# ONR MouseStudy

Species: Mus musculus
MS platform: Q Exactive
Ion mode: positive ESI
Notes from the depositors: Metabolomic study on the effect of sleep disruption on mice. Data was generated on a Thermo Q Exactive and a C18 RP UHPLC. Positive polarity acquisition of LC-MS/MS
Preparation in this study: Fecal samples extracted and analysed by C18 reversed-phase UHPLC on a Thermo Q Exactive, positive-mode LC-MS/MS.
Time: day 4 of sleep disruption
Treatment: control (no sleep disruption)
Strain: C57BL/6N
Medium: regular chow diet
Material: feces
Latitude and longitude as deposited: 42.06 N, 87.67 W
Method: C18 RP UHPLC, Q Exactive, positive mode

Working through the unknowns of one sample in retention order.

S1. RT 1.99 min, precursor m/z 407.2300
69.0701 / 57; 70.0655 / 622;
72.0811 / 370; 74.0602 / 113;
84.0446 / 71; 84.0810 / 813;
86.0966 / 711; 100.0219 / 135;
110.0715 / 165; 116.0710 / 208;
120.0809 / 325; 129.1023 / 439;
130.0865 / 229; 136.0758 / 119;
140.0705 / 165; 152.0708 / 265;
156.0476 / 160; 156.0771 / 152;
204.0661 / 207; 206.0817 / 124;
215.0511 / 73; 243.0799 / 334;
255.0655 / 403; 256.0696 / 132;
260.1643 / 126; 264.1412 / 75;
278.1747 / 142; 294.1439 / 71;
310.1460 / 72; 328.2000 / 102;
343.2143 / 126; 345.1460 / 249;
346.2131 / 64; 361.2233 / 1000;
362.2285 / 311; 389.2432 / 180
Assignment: Tentative composition C20H31N4O5+. This ion alone may not settle the call. (p = 0.54)

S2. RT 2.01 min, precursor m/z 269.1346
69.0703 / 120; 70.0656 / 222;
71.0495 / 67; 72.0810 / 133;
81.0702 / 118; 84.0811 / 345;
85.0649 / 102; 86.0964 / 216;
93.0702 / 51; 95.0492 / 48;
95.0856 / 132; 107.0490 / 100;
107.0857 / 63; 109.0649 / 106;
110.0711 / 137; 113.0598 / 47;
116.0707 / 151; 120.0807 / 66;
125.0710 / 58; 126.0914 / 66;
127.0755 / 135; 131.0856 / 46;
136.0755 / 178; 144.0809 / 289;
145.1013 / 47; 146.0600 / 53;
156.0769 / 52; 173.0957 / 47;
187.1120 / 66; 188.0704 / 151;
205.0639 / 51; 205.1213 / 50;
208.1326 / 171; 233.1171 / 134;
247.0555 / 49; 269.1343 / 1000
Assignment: Low-mass fragments fit 116.0707 C5H10NO2+, 95.0856 C7H11+, 72.0810 C4H10N+, 70.0656 C4H8N+, 69.0703 C5H9+. Commonly read as 70.0656 (proline immonium), though other structures fit.

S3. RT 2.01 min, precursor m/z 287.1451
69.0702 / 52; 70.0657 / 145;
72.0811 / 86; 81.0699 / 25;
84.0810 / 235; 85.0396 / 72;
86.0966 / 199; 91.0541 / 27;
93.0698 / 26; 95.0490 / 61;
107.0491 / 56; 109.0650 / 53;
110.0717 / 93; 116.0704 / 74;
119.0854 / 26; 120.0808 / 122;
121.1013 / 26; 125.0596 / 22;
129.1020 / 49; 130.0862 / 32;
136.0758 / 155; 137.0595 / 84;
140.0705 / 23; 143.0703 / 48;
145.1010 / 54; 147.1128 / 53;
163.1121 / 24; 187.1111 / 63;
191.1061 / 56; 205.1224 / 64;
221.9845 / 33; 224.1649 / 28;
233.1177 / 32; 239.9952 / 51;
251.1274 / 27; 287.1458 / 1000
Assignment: Low-mass fragments fit 86.0966 C5H12N+, 85.0396 C3H5N2O+, 84.0810 C5H10N+, 72.0811 C4H10N+, 70.0657 C4H8N+. Commonly read as 86.0966 (leucine or isoleucine immonium), 84.0810 (lysine or pipecolate immonium), 70.0657 (proline immonium), though other structures fit.

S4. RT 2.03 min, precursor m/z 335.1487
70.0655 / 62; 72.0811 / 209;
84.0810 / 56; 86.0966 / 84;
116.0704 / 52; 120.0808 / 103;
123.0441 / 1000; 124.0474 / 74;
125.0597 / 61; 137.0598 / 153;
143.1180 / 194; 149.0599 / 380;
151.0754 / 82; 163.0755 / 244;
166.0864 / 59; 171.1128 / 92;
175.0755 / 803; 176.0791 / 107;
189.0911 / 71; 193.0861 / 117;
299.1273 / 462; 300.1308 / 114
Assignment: Neutral losses: 2 H2O to 299.1273. Low-mass fragments fit 120.0808 C8H10N+, 86.0966 C5H12N+, 84.0810 C5H10N+, 72.0811 C4H10N+, 70.0655 C4H8N+.

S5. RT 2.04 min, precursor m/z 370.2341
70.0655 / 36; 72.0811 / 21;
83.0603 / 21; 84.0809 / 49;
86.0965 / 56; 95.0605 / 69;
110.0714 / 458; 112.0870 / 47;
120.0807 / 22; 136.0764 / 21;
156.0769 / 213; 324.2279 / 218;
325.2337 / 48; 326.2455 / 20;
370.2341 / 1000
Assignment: Main product ions: 324.2279 C17H30N3O3+, 156.0769 C6H10N3O2+, 110.0714 C5H8N3+, 95.0605 C5H7N2+. Tentative composition C18H32N3O5+. Class: Carboxylic acids and derivatives. (p = 0.84)

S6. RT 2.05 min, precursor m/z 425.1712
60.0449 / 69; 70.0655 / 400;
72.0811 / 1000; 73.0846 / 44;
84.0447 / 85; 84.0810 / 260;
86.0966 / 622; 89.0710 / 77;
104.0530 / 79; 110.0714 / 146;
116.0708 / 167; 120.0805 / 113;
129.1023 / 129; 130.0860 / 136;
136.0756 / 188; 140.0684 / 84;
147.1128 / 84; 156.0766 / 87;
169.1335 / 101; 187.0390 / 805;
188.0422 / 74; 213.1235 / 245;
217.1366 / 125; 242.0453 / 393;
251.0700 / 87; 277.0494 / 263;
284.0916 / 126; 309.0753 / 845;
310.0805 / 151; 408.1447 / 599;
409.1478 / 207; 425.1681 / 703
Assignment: Tentative composition C23H25N2O6+. This ion alone may not settle the call. (p = 0.71)

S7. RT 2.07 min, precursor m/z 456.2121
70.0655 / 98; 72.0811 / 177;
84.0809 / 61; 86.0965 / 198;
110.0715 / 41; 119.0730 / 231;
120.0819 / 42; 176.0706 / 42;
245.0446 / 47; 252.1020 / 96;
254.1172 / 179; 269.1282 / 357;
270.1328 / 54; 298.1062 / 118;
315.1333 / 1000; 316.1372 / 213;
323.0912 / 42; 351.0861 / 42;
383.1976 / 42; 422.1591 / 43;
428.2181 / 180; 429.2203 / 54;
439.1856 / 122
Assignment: Fragment formulas: 315.1333 C17H19N2O4+, 269.1282 C16H17N2O2+. [M+H]+ of C24H29N3O6; a weak lead is Renieramide, CC(C)CC1NC(=O)C(N)Cc2ccc(O)c(c2)Oc2ccc(cc2)CC(C(=O)O)NC1=O or something close to it. Class: Carboxylic acids and derivatives. (p = 0.52).
Possible structures for C24H29N3O6 [M+H]+ (probability): Renieramide, CC(C)CC1NC(=O)C(N)Cc2ccc(O)c(c2)Oc2ccc(cc2)CC(C(=O)O)NC1=O, p=41% | CCC(C)C1NC(=O)C(N)Cc2ccc(O)c(c2)Oc2ccc(cc2)CC(C(=O)O)NC1=O (in silico), p=3% | other, p=56%

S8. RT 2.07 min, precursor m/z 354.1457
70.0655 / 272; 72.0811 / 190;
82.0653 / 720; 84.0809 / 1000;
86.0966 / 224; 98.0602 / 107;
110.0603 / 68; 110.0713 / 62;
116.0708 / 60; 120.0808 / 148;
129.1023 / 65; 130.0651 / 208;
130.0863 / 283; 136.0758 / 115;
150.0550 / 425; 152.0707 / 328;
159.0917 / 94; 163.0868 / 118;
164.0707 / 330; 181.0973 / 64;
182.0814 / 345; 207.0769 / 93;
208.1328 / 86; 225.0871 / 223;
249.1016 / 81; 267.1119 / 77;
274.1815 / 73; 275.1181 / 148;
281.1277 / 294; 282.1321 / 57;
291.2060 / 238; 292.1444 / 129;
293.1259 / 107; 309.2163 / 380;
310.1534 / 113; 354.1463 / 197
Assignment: Assigned ions: 84.0809 C5H10N+, 82.0653 C5H8N+. Tentatively Cc1ncc(CO)c(C2NC(C(=O)O)Cc3c2[nH]c2ccccc32)c1O (C19H19N3O4, [M+H]+). (p = 0.52).
Possible structures for C19H19N3O4 [M+H]+ (probability): Cc1ncc(CO)c(C2NC(C(=O)O)Cc3c2[nH]c2ccccc32)c1O, p=52% | other, p=48%
